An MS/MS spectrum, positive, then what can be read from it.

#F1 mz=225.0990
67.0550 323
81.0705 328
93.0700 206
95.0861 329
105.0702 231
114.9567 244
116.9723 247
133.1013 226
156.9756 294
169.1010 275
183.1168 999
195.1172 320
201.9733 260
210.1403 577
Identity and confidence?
By mass alone: 105.0702 C8H9+, 95.0861 C7H11+, 93.0700 C7H9+, 81.0705 C6H9+, 67.0550 C5H7+. No formula scored well. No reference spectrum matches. Elutes at 335 s.

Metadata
Source: Papio
MS platform: Q Exactive
Preparation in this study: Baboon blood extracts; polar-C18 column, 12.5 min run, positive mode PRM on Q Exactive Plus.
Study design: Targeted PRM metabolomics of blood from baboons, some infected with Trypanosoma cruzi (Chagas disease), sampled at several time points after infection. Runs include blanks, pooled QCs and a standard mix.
Material: blood
Method: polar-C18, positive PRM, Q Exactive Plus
Study: Massive UTEP BB Pos PRM 04192019
